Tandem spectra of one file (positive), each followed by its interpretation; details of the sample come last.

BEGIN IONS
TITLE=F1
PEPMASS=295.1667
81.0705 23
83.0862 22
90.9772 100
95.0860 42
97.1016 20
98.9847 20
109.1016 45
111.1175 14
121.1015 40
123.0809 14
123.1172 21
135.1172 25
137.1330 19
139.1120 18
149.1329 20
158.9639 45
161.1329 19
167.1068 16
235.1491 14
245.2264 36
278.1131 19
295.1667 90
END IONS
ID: Fragments with one fitting formula: 161.1329 C12H17+, 149.1329 C11H17+, 139.1120 C9H15O+, 137.1330 C10H17+, 135.1172 C10H15+, 123.1172 C9H15+, 123.0809 C8H11O+, 121.1015 C9H13+, 111.1175 C8H15+, 109.1016 C8H13+, 97.1016 C7H13+, 95.0860 C7H11+, 83.0862 C6H11+, 81.0705 C6H9+. RT = 632 s

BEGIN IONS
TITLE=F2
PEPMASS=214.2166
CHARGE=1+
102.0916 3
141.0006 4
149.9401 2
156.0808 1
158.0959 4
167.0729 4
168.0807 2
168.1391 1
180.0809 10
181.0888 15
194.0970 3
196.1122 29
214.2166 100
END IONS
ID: Best ion formula, uncertain: C13H28NO+. This spectrum alone may not be enough to confirm it. RT = 619 s

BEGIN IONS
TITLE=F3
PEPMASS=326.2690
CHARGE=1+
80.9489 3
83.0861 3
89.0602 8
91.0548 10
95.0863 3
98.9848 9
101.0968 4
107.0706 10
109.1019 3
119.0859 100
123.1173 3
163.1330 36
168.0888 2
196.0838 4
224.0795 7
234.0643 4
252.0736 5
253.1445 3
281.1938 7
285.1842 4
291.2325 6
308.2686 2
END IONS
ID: Best ion formula, uncertain: C19H36NO3+. RT = 627 s.
Fragment ions: 291.2325: C19H31O2+ (H2O + NH3 lost); 163.1330: C8H19O3+ (C11H17N lost); 119.0859: C9H11+; 107.0706: C4H11O3+; 91.0548: C7H7+

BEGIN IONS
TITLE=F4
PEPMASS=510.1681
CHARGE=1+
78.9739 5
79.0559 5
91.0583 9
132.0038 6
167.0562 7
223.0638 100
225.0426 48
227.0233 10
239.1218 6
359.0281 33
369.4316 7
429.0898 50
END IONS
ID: Likely siloxane background ion. RT = 623 s

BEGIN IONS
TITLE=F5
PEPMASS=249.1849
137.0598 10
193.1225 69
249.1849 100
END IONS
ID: Likely 3',5'-Bis(tert-butyl)-4'-hydroxyacetophenone, CC(=O)c1cc(C(C)(C)C)c(O)c(C(C)(C)C)c1 (C16H24O2, [M+H]+). RT = 618 s.
Ranked candidates for C16H24O2 [M+H]+: 0.86 3',5'-Bis(tert-butyl)-4'-hydroxyacetophenone, CC(=O)c1cc(C(C)(C)C)c(O)c(C(C)(C)C)c1; 0.04 1-(3,5-dibutyl-4-hydroxyphenyl)ethanone, CCCCc1cc(C(C)=O)cc(CCCC)c1O; 0.10 not listed
Fragment ions: 249.1849: C16H25O2+ (precursor); 193.1225: C12H17O2+ (C4H8 lost); 137.0598: C8H9O2+ (C8H16 lost)

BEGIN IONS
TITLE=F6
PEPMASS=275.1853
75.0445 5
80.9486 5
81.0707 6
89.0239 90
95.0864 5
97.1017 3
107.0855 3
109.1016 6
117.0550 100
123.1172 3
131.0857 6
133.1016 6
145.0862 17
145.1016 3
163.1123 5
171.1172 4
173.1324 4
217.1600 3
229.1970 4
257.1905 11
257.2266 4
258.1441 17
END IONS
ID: C14H27O5+; most likely C14H26O5 as [M+H]+. No structure assigned. RT = 624 s.
Fragment ions: 163.1123: C11H15O+ (C3H12O4 lost); 145.0862: C7H13O3+ (C7H14O2 lost); 133.1016: C10H13+ (C4H14O5 lost); 131.0857: C10H11+ (C4H16O5 lost); 117.0550: C5H9O3+ (C9H18O2 lost); 109.1016: C8H13+ (C6H14O5 lost); 95.0864: C7H11+ (C7H16O5 lost); 89.0239: C3H5O3+ (C11H22O2 lost); 81.0707: C6H9+ (C8H18O5 lost); 75.0445: C3H7O2+

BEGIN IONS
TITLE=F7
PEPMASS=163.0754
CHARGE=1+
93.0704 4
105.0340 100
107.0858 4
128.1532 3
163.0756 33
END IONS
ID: C10H11O2+; most likely C10H10O2 as [M+H]+. No structure assigned. RT = 621 s.
Ranked candidates for C10H10O2 [M+H]+: 0.28 5-methylidene-4-oxatricyclo[5.2.1.02,6]dec-8-en-3-one, C=C1OC(=O)C2C3C=CC(C3)C12; 0.15 Allyl benzoate, C=CCOC(=O)c1ccccc1; 0.08 Benzoylacetone, CC(=O)CC(=O)c1ccccc1; 0.49 not listed
Fragment ions: 163.0756: C10H11O2+ (precursor); 105.0340: C7H5O+ (C3H6O lost); 93.0704: C7H9+ (C3H2O2 lost)

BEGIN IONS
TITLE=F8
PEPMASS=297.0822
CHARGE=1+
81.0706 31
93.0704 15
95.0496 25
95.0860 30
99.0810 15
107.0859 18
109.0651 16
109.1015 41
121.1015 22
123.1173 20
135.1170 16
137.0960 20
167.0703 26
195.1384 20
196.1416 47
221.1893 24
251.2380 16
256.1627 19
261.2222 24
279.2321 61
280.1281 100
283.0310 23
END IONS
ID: Fragments with one fitting formula: 95.0860 C7H11+, 95.0496 C6H7O+, 93.0704 C7H9+, 81.0706 C6H9+. RT = 632 s

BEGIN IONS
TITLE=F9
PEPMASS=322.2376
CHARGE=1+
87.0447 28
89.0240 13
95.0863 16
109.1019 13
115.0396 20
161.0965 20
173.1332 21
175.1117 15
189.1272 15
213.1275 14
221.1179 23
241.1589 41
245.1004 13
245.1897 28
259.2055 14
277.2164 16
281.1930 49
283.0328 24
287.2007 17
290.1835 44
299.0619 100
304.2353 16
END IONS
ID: C19H32NO3+; most likely C19H28O3 as [M+NH4]+. No structure assigned. RT = 621 s.
Fragment ions: 287.2007: C19H27O2+ (H2O + NH3 lost); 277.2164: C18H29O2+ (CH3NO lost); 259.2055: C18H27O+ (CH5NO2 lost); 245.1897: C17H25O+ (C2H7NO2 lost); 241.1589: C17H21O+ (C2H11NO2 lost); 221.1179: C13H17O3+ (C6H15N lost); 189.1272: C13H17O+ (C6H15NO2 lost); 175.1117: C12H15O+ (C7H17NO2 lost); 173.1332: C13H17+ (C6H15NO3 lost); 161.0965: C11H13O+ (C8H19NO2 lost); 115.0396: C5H7O3+; 109.1019: C8H13+; 95.0863: C7H11+; 89.0240: C3H5O3+; 87.0447: C4H7O2+

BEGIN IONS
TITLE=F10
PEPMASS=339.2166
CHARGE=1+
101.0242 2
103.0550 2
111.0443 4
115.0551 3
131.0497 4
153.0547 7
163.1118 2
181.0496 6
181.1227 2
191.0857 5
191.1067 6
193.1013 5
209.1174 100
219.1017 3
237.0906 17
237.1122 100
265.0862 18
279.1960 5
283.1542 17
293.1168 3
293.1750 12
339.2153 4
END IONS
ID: C19H31O5+; most likely C19H30O5 as [M+H]+. No structure assigned. RT = 620 s.
Fragment ions: 339.2153: C19H31O5+ (precursor); 293.1750: C17H25O4+ (C2H6O lost); 283.1542: C15H23O5+ (C4H8 lost); 279.1960: C17H27O3+ (C2H4O2 lost); 237.1122: C13H17O4+ (C6H14O lost); 209.1174: C12H17O3+ (C7H14O2 lost); 191.1067: C12H15O2+ (C7H16O3 lost); 181.0496: C9H9O4+ (C10H22O lost); 153.0547: C8H9O3+ (C11H22O2 lost); 111.0443: C6H7O2+

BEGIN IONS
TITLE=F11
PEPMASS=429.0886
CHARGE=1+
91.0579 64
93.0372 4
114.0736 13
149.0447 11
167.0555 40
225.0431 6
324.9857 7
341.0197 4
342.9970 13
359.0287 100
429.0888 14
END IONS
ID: Likely siloxane background ion. RT = 615 s

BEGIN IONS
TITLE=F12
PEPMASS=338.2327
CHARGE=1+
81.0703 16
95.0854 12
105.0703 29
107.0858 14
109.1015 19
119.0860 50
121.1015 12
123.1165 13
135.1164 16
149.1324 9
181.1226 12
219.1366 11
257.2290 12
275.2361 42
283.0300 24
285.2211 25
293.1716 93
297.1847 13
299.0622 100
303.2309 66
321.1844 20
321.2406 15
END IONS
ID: Fragments with one fitting formula: 149.1324 C11H17+, 123.1165 C9H15+, 121.1015 C9H13+, 119.0860 C9H11+, 109.1015 C8H13+, 107.0858 C8H11+, 105.0703 C8H9+, 95.0854 C7H11+, 81.0703 C6H9+. RT = 628 s

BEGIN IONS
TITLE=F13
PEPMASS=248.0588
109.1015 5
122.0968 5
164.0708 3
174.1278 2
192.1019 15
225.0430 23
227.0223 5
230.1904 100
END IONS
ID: Likely siloxane background ion. This scan alone may not settle the call. RT = 630 s

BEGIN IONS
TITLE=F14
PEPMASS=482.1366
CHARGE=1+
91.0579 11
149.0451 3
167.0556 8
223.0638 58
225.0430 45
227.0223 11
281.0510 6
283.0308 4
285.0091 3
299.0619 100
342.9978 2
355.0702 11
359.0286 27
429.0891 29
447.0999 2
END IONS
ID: Likely siloxane background ion. RT = 615 s

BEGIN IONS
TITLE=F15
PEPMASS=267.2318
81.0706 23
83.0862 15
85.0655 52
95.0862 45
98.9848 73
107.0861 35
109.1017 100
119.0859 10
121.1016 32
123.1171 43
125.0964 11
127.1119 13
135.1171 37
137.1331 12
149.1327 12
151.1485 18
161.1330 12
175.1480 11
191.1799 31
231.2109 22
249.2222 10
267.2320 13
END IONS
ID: C17H31O2+; most likely C17H30O2 as [M+H]+. No structure assigned. RT = 626 s.
Fragment ions: 267.2320: C17H31O2+ (precursor); 249.2222: C17H29O+ (H2O lost); 231.2109: C17H27+ (2 H2O lost); 191.1799: C14H23+ (C3H8O2 lost); 151.1485: C11H19+ (C6H12O2 lost); 149.1327: C11H17+ (C6H14O2 lost); 137.1331: C10H17+ (C7H14O2 lost); 135.1171: C10H15+ (C7H16O2 lost); 127.1119: C8H15O+ (C9H16O lost); 125.0964: C8H13O+ (C9H18O lost); 123.1171: C9H15+ (C8H16O2 lost); 121.1016: C9H13+ (C8H18O2 lost); 119.0859: C9H11+ (C8H20O2 lost); 109.1017: C8H13+ (C9H18O2 lost); 107.0861: C8H11+ (C9H20O2 lost); 95.0862: C7H11+ (C10H20O2 lost); 85.0655: C5H9O+ (C12H22O lost); 83.0862: C6H11+ (C11H20O2 lost); 81.0706: C6H9+ (C11H22O2 lost)

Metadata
Source given for the study: environmental samples
Mass spectrometer: Q Exactive
Material: seawater dissolved organic matter
Setting: surface seawater, pier
Method: acidic mobile phase
Dataset: 2D-DOM I
Accession: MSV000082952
